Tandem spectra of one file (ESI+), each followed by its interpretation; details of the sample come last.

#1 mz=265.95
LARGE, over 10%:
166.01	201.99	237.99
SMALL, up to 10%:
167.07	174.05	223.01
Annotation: Likely inorganic or metal-containing ion. A better scan would help confirm this. Observed at 1.7 min. CE 35.

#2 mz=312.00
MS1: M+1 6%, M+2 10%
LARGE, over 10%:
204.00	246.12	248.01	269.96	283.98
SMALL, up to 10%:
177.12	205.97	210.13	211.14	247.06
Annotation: Likely inorganic or metal-containing ion. A better scan would help confirm this. Observed at 2.0 min. CE 35.

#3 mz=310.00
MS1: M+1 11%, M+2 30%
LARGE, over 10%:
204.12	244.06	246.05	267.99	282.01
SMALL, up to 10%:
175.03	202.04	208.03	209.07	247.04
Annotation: Likely inorganic or metal-containing ion. A better scan would help confirm this. Observed at 1.9 min. CE 35.

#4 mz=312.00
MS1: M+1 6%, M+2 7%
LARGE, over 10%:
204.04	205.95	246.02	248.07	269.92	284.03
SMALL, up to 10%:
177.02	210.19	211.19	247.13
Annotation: Likely inorganic or metal-containing ion. A better scan would help confirm this. Observed at 1.8 min. CE 35.

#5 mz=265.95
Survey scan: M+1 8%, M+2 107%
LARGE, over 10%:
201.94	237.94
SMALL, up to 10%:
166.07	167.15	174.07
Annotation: Likely inorganic or metal-containing ion. A better scan would help confirm this. Observed at 2.0 min. CE 35.

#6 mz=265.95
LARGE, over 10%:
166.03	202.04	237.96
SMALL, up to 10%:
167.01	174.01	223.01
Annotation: Likely inorganic or metal-containing ion. A better scan would help confirm this. Observed at 1.8 min. CE 35.

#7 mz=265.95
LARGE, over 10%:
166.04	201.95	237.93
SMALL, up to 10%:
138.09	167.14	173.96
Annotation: Likely inorganic or metal-containing ion. Observed at 1.8 min. CE 35.

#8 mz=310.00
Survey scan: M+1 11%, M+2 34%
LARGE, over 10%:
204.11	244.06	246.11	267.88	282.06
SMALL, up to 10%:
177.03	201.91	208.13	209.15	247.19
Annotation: Likely inorganic or metal-containing ion. A better scan would help confirm this. Observed at 1.8 min. CE 35.

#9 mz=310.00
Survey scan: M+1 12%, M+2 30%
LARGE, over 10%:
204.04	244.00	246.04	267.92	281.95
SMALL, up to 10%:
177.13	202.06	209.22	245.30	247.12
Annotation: Likely inorganic or metal-containing ion. A better scan would help confirm this. Observed at 1.7 min. CE 35.

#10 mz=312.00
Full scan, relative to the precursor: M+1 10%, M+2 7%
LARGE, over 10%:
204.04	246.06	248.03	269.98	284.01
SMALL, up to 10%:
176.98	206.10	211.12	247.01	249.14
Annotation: Likely inorganic or metal-containing ion. A better scan would help confirm this. Observed at 2.0 min. CE 35.

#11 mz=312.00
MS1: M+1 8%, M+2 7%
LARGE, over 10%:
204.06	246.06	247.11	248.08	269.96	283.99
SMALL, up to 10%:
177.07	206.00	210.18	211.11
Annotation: Likely inorganic or metal-containing ion. A better scan would help confirm this. Observed at 1.9 min. CE 35.

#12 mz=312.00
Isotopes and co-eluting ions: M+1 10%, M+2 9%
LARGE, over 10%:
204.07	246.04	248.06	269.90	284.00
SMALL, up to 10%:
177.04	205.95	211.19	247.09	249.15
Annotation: Likely inorganic or metal-containing ion. A better scan would help confirm this. Observed at 1.8 min. CE 35.

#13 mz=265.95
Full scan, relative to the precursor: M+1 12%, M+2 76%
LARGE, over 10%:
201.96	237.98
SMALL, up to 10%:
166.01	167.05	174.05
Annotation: Likely inorganic or metal-containing ion. A better scan would help confirm this. Observed at 1.7 min. CE 35.

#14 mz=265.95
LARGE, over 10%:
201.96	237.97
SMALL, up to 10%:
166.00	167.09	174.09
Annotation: Likely inorganic or metal-containing ion. A better scan would help confirm this. Observed at 1.9 min. CE 35.

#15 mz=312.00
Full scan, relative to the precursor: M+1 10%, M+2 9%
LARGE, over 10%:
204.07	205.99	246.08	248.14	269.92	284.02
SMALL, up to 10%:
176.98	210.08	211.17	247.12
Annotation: Likely inorganic or metal-containing ion. A better scan would help confirm this. Observed at 1.9 min. CE 35.

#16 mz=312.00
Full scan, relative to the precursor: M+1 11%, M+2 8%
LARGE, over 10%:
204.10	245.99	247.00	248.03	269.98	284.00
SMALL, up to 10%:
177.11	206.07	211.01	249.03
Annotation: Likely inorganic or metal-containing ion. A better scan would help confirm this. Observed at 1.7 min. CE 35.

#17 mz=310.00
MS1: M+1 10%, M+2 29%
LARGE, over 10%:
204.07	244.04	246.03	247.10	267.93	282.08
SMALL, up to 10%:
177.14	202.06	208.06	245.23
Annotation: Likely inorganic or metal-containing ion. A better scan would help confirm this. Observed at 1.9 min. CE 35.

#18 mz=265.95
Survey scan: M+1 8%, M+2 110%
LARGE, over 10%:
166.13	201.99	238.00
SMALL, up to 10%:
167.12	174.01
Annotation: Likely inorganic or metal-containing ion. A better scan would help confirm this. Observed at 1.8 min. CE 35.

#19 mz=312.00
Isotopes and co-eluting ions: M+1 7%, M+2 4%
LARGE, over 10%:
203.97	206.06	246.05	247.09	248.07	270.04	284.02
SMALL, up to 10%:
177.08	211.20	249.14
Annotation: Likely inorganic or metal-containing ion. A better scan would help confirm this. Observed at 1.9 min. CE 35.

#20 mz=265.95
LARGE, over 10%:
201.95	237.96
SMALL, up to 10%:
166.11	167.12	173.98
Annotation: Likely inorganic or metal-containing ion. A better scan would help confirm this. Observed at 1.9 min. CE 35.

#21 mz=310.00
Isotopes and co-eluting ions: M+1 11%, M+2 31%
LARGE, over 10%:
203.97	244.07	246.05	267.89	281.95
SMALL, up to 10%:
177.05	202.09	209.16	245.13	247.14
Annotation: Likely inorganic or metal-containing ion. A better scan would help confirm this. Observed at 1.7 min. CE 35.

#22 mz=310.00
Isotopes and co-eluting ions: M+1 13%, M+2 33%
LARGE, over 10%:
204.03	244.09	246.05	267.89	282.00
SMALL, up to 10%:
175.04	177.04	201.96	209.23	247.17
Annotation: Likely inorganic or metal-containing ion. A better scan would help confirm this. Observed at 1.9 min. CE 35.

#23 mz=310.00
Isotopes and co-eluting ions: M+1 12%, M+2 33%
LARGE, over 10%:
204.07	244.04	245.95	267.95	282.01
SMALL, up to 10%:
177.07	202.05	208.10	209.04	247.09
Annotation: Likely inorganic or metal-containing ion. A better scan would help confirm this. Observed at 2.0 min. CE 35.

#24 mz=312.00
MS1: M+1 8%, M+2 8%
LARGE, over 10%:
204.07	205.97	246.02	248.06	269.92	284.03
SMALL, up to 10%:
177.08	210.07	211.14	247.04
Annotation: Likely inorganic or metal-containing ion. A better scan would help confirm this. Observed at 1.9 min. CE 35.

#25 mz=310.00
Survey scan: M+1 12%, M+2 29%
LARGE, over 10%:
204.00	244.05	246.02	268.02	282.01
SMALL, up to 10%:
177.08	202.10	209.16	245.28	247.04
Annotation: Likely inorganic or metal-containing ion. A better scan would help confirm this. Observed at 1.9 min. CE 35.

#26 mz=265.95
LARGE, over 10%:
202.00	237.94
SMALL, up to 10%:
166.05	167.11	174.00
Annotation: Likely inorganic or metal-containing ion. A better scan would help confirm this. Observed at 1.8 min. CE 35.

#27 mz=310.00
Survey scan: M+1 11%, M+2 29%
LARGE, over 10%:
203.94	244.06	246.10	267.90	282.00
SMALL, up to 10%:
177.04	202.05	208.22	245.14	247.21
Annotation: Likely inorganic or metal-containing ion. A better scan would help confirm this. Observed at 1.8 min. CE 35.

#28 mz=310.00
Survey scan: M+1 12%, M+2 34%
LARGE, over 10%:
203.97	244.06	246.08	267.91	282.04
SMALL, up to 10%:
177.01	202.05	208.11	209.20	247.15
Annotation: Likely inorganic or metal-containing ion. A better scan would help confirm this. Observed at 1.8 min. CE 35.

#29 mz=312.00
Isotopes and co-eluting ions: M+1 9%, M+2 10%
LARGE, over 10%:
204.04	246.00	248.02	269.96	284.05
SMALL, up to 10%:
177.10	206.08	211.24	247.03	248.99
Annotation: Likely inorganic or metal-containing ion. A better scan would help confirm this. Observed at 1.8 min. CE 35.

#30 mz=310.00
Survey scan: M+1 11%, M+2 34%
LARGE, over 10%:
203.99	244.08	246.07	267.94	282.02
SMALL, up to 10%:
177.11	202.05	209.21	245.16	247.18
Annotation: Likely inorganic or metal-containing ion. A better scan would help confirm this. Observed at 1.8 min. CE 35.

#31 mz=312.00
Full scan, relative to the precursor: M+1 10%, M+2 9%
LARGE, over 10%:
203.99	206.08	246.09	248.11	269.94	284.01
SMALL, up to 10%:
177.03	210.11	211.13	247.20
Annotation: Likely inorganic or metal-containing ion. A better scan would help confirm this. Observed at 1.7 min. CE 35.

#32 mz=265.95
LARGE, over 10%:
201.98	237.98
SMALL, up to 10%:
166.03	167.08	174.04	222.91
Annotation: Likely inorganic or metal-containing ion. Observed at 1.9 min. CE 35.

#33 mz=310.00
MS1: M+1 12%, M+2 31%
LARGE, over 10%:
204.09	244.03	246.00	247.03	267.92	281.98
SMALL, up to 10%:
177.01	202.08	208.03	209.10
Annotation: Likely inorganic or metal-containing ion. A better scan would help confirm this. Observed at 2.0 min. CE 35.

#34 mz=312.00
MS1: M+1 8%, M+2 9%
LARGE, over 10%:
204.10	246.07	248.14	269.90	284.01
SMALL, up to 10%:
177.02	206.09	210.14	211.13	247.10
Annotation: Likely inorganic or metal-containing ion. A better scan would help confirm this. Observed at 1.8 min. CE 35.

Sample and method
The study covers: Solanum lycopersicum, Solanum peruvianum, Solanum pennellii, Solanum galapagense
MS platform: LTQ-FT (Thermo Fisher Scientific)
This injection: tissue: fruit; organism: Solanum pennellii; cultivar: LA0716
Project: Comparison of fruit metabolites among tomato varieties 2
